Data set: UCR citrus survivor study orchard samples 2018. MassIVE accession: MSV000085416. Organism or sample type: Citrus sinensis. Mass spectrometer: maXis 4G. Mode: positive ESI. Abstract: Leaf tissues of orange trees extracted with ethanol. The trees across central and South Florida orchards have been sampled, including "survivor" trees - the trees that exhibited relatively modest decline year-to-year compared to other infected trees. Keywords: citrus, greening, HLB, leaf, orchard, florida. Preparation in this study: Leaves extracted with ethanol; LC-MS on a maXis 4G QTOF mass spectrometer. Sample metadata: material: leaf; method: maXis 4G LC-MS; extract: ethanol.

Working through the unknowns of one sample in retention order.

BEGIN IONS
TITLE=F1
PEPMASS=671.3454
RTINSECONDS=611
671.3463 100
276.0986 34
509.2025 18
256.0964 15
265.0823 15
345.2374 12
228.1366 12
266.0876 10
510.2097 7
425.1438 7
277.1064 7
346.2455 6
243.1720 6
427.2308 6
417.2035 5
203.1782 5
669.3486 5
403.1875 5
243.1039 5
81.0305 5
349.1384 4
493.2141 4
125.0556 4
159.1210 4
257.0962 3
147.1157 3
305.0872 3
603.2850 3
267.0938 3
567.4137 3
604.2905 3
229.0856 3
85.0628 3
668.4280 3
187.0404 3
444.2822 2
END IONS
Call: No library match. Candidate ion formulas, none certain: C41H48N2NaO5+, score 0.25.

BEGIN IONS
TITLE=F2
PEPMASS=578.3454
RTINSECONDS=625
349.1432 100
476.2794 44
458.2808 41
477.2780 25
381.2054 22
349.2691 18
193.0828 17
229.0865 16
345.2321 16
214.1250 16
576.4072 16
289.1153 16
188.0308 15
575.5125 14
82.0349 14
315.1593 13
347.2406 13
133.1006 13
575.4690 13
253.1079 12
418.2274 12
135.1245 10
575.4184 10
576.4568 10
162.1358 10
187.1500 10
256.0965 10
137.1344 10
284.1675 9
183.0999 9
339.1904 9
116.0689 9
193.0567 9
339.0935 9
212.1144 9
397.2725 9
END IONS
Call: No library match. No confident formula. By mass alone: 133.1006 C10H13+.

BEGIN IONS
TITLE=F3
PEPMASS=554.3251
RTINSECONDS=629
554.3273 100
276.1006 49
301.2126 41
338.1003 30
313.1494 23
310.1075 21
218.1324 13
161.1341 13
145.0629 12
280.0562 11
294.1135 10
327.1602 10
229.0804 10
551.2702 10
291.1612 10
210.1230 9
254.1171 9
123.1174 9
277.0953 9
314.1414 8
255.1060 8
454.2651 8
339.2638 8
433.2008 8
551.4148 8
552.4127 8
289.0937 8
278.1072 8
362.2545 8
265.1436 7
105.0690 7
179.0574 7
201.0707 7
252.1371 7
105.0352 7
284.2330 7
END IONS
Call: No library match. No confident formula. By mass alone: 123.1174 C9H15+, 105.0690 C8H9+.

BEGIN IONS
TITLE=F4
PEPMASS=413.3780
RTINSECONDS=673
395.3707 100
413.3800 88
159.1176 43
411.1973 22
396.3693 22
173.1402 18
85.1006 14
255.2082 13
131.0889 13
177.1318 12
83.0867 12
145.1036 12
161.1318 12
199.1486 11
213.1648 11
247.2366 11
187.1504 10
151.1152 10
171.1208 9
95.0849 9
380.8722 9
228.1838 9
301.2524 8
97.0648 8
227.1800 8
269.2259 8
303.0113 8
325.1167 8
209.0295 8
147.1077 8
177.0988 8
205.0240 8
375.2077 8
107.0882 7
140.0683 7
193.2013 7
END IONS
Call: Best ion formula, uncertain: C29H49O+.

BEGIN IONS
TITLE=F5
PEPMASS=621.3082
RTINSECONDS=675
621.3065 100 C37H41N4O5+ (precursor)
360.3274 33
561.2874 23 C35H37N4O3+ (loss of C2H4O2)
379.2646 14 C26H35O2+
461.2284 14
562.2945 13
619.4631 13
433.2342 12 C26H31N3O3+•
217.1226 11 C14H17O2+
281.0772 11
460.2233 10 C27H30N3O4+
265.0853 9 C17H13O3+
445.2073 9
618.5016 8
593.2747 7 C35H37N4O5+ (loss of C2H4)
447.2281 7 C27H31N2O4+
361.3240 7
222.0884 6
229.0899 6 C17H11N+•
431.1833 6
299.0869 6
175.0740 5 C9H9N3O+•
403.1901 5
432.1942 5
213.0902 5 C14H13O2+
430.1682 5 C29H22N2O2+•
474.2292 5 C29H32NO5+
619.3880 4
187.0363 4
478.3966 4
363.1718 4 C22H23N2O3+
159.1179 4
282.0779 4
444.2245 4
217.0982 4 C12H13N2O2+
248.1734 4
END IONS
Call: Best ion formula, uncertain: C37H41N4O5+.
Chance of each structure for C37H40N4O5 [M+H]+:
C=Cc1c(C)c2cc3nc(c4c5[nH]c(cc6nc(cc1[nH]2)C(C)=C6CC)c(C)c5C(=C)C4(O)C(=O)OC)C(CCC(=O)OCC)C3, p=0.14
none of these, p=0.86

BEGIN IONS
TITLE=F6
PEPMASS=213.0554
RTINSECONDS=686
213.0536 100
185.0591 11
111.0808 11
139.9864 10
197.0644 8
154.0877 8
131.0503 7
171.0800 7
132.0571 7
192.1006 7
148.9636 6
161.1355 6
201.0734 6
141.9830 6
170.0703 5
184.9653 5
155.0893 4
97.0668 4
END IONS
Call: Best ion formula, uncertain: C13H9O3+. A better scan would help confirm this.

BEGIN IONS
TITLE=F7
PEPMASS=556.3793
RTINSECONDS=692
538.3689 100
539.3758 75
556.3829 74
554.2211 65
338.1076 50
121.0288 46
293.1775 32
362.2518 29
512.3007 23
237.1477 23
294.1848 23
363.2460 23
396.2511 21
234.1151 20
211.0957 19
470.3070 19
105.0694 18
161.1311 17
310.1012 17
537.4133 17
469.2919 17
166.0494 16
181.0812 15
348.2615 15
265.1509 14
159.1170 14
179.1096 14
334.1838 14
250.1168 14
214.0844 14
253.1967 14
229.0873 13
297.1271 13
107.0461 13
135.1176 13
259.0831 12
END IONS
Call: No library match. No confident formula. Precursor loses H2O to 538.3689. By mass alone: 159.1170 C12H15+, 135.1176 C10H15+, 105.0694 C8H9+.

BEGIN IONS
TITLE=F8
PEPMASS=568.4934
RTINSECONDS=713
262.2534 100 C18H32N+
551.4885 49
550.4798 46
345.2372 29
532.4728 27 C34H62NO3+ (loss of 2 H2O)
520.4725 25 C33H62NO3+ (loss of CH4O2)
263.2560 25
533.4749 18
250.2570 17
135.1168 15 C10H15+
281.2683 11
245.2281 10
237.1508 9
147.1178 9 C11H15+
325.1580 9
119.0825 9
521.4704 9
95.0853 8 C7H11+
501.7125 8
283.2424 8 C21H31+
463.3457 7
288.2444 7
566.3707 7
307.1418 7
243.1672 7
552.5035 7
323.1475 6
327.3362 6
252.2532 6
253.2139 6
178.0530 6
132.0396 6
179.0675 6
79.0514 5
111.1163 5 C8H15+
229.0827 5
END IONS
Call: Composition C34H66NO5+; not identified further. A better scan would help confirm this.

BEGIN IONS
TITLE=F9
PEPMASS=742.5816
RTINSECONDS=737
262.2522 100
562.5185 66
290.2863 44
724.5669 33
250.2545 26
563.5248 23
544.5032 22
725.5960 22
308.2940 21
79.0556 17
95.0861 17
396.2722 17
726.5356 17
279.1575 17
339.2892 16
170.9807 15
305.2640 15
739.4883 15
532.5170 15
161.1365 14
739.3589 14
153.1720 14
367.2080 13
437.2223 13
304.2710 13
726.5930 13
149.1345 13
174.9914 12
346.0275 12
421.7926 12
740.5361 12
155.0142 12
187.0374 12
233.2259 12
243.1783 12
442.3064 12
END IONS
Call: Likely the lipid HexCer 36:2;O3 (C42H79NO9, [M+H]+).

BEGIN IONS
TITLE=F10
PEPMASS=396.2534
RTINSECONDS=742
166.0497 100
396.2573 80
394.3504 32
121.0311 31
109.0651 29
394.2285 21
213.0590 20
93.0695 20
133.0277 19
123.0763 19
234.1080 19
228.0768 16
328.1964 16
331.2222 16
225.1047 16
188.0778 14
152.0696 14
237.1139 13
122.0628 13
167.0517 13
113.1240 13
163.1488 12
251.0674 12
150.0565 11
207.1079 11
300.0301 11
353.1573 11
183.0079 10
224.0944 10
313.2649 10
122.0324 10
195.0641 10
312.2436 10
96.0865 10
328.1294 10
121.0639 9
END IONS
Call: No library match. No confident formula. By mass alone: 163.1488 C12H19+, 109.0651 C7H9O+, 93.0695 C7H9+.

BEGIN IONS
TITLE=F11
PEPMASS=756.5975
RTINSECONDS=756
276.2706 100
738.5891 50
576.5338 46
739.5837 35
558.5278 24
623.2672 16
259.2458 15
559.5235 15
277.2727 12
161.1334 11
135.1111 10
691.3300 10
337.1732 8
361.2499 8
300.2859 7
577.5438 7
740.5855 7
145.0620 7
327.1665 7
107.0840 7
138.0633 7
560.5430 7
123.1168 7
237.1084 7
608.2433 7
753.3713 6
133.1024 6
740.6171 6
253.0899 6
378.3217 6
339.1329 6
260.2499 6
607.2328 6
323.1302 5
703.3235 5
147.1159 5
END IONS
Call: Composition C43H82NO9+; not identified further. A better scan would help confirm this.

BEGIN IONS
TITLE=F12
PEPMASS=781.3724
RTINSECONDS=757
781.3713 100 C48H54NaO8+ (precursor)
712.2993 76 C43H45NaO8+•
697.2778 56 C42H42NaO8+ (loss of C6H12)
713.3087 48 C43H46NaO8+ (loss of C5H8)
778.5745 32
698.2808 23
779.5787 21
402.1823 13
388.1648 12
644.2582 10
699.2902 9 C42H44NaO8+ (loss of C6H10)
714.3157 9
404.1940 7
712.2201 7
695.2965 7
779.5215 7
346.0234 7
779.4531 7
670.2787 7
453.3455 7
321.1400 6
693.9977 6
217.1171 6
403.1895 6
723.0323 6
348.0331 6
578.3680 6
121.0269 5 C5H6NaO2+
237.1174 5
378.0064 5
671.2609 5
711.2864 5
180.0829 5
298.9850 5
345.2485 5
447.2201 5
END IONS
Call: C48H54NaO8+; most likely C48H54O8 as [M+Na]+. No structure assigned.
Chance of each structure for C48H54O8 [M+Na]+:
Marshdimerin, C=CC(C)(C)Oc1c2c(c(Oc3c4c(c(C(C)(C)C=C)c5oc(=O)c(C(C)(C)C=C)cc35)OC(C)(C)C=C4)c3oc(=O)c(C(C)(C)C=C)cc13)OC(C)(C)C=C2, p=0.23
C=CC(C)(C)c1cc2c3c4c(c(C(C)(C)C=C)c2oc1=O)OC(C)(C)C1Oc2c5c(c(C(C)(C)C=C)c6oc(=O)c(C(C)(C)C=C)cc26)OC(C)(C)C(O3)C5C41, p=0.03
none of these, p=0.74

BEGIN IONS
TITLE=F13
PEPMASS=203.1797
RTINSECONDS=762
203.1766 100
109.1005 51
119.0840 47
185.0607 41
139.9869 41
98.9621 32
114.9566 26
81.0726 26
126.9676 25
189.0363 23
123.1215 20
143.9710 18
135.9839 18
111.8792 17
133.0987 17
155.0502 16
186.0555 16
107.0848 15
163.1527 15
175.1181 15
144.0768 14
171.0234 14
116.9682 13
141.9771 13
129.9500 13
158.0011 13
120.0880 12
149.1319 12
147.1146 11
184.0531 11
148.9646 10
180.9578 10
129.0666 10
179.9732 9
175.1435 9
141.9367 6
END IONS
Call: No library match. No confident formula. By mass alone: 149.1319 C11H17+, 109.1005 C8H13+, 107.0848 C8H11+.

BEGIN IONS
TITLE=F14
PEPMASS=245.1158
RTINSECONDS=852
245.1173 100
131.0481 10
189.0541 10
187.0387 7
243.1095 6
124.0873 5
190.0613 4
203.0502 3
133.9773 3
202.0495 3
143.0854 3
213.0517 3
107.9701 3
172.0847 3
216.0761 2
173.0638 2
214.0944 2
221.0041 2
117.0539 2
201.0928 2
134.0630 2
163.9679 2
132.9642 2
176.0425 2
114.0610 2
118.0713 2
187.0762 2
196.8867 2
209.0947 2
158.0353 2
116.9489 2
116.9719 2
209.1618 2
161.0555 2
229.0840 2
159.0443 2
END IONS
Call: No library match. No confident formula. Precursor loses 2 H2O to 209.0947, C4H8 to 189.0541. By mass alone: 143.0854 C11H11+, 117.0539 C5H9O3+.

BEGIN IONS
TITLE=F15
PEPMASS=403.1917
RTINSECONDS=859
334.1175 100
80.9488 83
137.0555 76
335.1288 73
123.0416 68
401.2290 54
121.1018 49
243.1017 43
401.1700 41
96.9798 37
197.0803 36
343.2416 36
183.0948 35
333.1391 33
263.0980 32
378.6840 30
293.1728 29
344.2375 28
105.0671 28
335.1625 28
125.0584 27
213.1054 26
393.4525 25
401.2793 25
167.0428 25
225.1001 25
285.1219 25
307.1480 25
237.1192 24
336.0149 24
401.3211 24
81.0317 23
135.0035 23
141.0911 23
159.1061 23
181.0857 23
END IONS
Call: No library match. No confident formula. Precursor loses C5H8 to 335.1288. By mass alone: 141.0911 C8H13O2+, 121.1018 C9H13+.

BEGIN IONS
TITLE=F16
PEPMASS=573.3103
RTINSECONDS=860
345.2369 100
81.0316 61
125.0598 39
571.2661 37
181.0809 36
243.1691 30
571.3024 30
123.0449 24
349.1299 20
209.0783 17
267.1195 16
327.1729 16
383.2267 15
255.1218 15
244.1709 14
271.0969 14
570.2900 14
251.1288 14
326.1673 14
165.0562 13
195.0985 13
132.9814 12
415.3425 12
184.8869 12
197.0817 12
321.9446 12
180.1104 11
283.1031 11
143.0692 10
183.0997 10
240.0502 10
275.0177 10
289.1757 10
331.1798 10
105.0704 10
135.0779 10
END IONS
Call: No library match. No confident formula. By mass alone: 125.0598 C7H9O2+, 123.0449 C7H7O2+, 105.0704 C8H9+.
